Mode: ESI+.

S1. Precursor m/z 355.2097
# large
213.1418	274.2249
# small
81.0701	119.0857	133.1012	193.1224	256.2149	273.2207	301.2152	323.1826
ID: Neutral losses: CH4O to 323.1826. Low-mass fragments fit 133.1012 C10H13+, 119.0857 C9H11+, 81.0701 C6H9+. Formula: undetermined. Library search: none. RT = 9.9 min

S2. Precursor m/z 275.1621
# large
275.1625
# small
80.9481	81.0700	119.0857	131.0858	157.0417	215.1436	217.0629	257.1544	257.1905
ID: The ion is C15H24NaO3+. This ion alone may not settle the call. (p = 0.98). RT = 9.2 min.
Fragment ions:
  81.0700 C6H9+
  119.0857 C9H11+
  131.0858 C10H11+
  215.1436 C15H19O+ (H5NaO2 lost)
  275.1625 C15H24NaO3+ (precursor)

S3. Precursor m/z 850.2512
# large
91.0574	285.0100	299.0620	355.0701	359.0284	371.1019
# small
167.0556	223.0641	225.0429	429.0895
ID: Reads as siloxane background ion. (p = 0.95). RT = 11.9 min

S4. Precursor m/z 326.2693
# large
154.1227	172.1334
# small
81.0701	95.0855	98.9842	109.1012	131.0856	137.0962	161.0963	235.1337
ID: Ion C19H36NO3+, likely [M+H]+ of C19H35NO3; structure open. Likely class: Carboxylic acids and derivatives. (p = 0.72). RT = 10.3 min.
Fragment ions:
  81.0701 C6H9+
  95.0855 C7H11+
  109.1012 C8H13+
  131.0856 C10H11+
  137.0962 C9H13O+
  154.1227 C9H16NO+
  161.0963 C11H13O+
  172.1334 C9H18NO2+
Chance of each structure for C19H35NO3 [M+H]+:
  2-[1-[(decanoylamino)methyl]cyclohexyl]acetic acid, CCCCCCCCCC(=O)NCC1(CC(=O)O)CCCCC1, p=37%
  something else, p=63%

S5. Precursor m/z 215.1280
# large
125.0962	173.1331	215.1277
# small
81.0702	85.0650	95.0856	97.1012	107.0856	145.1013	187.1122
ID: The ion is C11H19O4+. This scan alone may not settle the call. (p = 0.92). RT = 9.5 min.
Fragment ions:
  81.0702 C6H9+
  85.0650 C5H9O+
  95.0856 C7H11+
  97.1012 C7H13+
  107.0856 C8H11+
  125.0962 C8H13O+ (C3H6O3 lost)
  215.1277 C11H19O4+ (precursor)

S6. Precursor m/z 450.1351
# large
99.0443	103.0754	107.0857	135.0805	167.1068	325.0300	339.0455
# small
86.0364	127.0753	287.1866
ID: Low-mass fragments fit 167.1068 C10H15O2+, 135.0805 C9H11O+, 127.0753 C7H11O2+, 107.0857 C8H11+, 103.0754 C5H11O2+, 99.0443 C5H7O2+. Formula: undetermined. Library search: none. RT = 8.7 min

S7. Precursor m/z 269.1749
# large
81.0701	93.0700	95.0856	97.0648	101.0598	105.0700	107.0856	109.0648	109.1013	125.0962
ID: Ion C15H25O4+, likely [M+H]+ of C15H24O4; structure open. (p = 0.81). RT = 7.7 min.
Fragment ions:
  81.0701 C6H9+
  93.0700 C7H9+
  95.0856 C7H11+
  97.0648 C6H9O+
  101.0598 C5H9O2+
  105.0700 C8H9+
  107.0856 C8H11+
  109.0648 C7H9O+
  109.1013 C8H13+
  125.0962 C8H13O+

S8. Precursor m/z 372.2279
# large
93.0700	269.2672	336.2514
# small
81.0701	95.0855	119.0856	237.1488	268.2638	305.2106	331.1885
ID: Neutral losses: HCl to 336.2514. Low-mass fragments fit 119.0856 C9H11+, 95.0855 C7H11+, 93.0700 C7H9+, 81.0701 C6H9+. Formula: undetermined. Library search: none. RT = 9.8 min

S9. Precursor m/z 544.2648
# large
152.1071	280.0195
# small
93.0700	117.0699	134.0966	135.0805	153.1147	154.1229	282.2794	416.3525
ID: Low-mass fragments fit 154.1229 C9H16NO+, 152.1071 C9H14NO+, 135.0805 C9H11O+, 134.0966 C9H12N+, 117.0699 C9H9+, 93.0700 C7H9+. Formula: undetermined. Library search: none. RT = 12.8 min

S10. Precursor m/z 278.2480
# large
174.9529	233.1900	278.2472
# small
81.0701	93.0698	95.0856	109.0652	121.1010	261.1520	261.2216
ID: The ion is C18H32NO+. (p = 0.95). RT = 8.3 min.
Fragment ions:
  81.0701 C6H9+
  93.0698 C7H9+
  95.0856 C7H11+
  109.0652 C7H9O+
  121.1010 C9H13+
  233.1900 C16H25O+ (C2H7N lost)
  261.2216 C18H29O+ (NH3 lost)
  278.2472 C18H32NO+ (precursor)

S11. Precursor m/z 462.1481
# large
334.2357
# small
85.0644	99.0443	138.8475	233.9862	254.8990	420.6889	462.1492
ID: Low-mass fragments fit 99.0443 C5H7O2+, 85.0644 C5H9O+. Formula: undetermined. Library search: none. RT = 9.0 min

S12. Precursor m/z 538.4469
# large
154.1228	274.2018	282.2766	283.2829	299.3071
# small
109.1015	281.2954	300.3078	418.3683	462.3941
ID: The ion is C32H60NO5+. This scan alone may not settle the call. RT = 11.6 min

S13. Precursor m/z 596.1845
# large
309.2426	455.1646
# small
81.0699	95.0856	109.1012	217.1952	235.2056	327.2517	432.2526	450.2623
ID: Neutral losses: C2H8NO4P to 455.1646. Low-mass fragments fit 109.1012 C8H13+, 95.0856 C7H11+, 81.0699 C6H9+. Formula: undetermined. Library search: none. RT = 9.3 min

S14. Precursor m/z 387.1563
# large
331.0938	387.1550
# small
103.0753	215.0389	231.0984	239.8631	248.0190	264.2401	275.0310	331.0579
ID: Neutral losses: C4H8 to 331.0938. Low-mass fragments fit 103.0753 C5H11O2+. Formula: undetermined. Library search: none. RT = 8.6 min

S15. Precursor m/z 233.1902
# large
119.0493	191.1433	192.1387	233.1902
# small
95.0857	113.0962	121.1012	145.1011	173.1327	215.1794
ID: The ion is C16H25O+. (p = 1.00). RT = 10.6 min.
Fragment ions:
  95.0857 C7H11+
  113.0962 C7H13O+
  119.0493 C8H7O+
  121.1012 C9H13+
  145.1011 C11H13+ (C5H12O lost)
  173.1327 C13H17+ (C3H8O lost)
  191.1433 C13H19O+ (C3H6 lost)
  215.1794 C16H23+ (H2O lost)
  233.1902 C16H25O+ (precursor)

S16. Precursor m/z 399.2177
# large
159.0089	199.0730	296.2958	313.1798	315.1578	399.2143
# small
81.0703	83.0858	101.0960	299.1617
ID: Low-mass fragments fit 101.0960 C6H13O+, 83.0858 C6H11+, 81.0703 C6H9+. Formula: undetermined. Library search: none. RT = 10.9 min

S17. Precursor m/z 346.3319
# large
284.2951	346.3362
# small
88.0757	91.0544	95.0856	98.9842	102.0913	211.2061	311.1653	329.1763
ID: Candidate ion formulas, none certain: C20H44NO3+ (score 0.78, explains 64%). Top candidate: [M+H]+ of C20H43NO3. Under C20H44NO3+: peaks explained: 284.2951 C18H38NO+, 102.0913 C5H12NO+, 95.0856 C7H11+, 91.0544 C7H7+, 88.0757 C4H10NO+. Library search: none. RT = 9.6 min

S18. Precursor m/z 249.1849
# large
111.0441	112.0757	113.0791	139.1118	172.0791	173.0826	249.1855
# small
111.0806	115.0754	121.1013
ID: Best ion formula, uncertain: C16H25O2+. Much of the strong signal is not assigned to this ion. RT = 7.6 min

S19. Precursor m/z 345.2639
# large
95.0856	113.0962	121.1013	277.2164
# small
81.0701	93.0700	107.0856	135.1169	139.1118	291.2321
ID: A weak lead: FA 18:1;O3 methyl ester, C19H36O5, [M+H]+. (p = 0.52). RT = 8.8 min.
Fragment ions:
  81.0701 C6H9+
  93.0700 C7H9+
  95.0856 C7H11+
  107.0856 C8H11+
  113.0962 C7H13O+
  121.1013 C9H13+
  135.1169 C10H15+
  139.1118 C9H15O+
  277.2164 C18H29O2+ (CH8O3 lost)
  291.2321 C19H31O2+ (3 H2O lost)

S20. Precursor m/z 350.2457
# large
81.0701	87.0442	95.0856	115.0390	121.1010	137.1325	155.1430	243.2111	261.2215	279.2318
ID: Low-mass fragments fit 155.1430 C10H19O+, 137.1325 C10H17+, 121.1010 C9H13+, 115.0390 C5H7O3+, 95.0856 C7H11+, 87.0442 C4H7O2+, 81.0701 C6H9+. Candidate ion formulas, none certain: C17H37NO4P+ (score 0.10, explains 100%). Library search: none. RT = 9.8 min

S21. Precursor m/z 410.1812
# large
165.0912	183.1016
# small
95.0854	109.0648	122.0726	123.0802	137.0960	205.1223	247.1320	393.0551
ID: Best ion formula, uncertain: C20H28NO8+. (p = 0.57). RT = 8.4 min.
Fragment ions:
  95.0854 C7H11+
  109.0648 C7H9O+
  122.0726 C8H10O+•
  123.0802 C8H11O+
  137.0960 C9H13O+
  165.0912 C10H13O2+
  183.1016 C10H15O3+
  205.1223 C13H17O2+

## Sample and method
Source given for the study: environmental samples
Instrument: Q Exactive
Study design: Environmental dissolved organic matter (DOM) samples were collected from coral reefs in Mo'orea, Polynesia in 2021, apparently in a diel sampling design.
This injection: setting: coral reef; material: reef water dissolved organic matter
Title: Moorea2021 Diel PearlJam Recharge
Tags: Coral reefs, DOM
MassIVE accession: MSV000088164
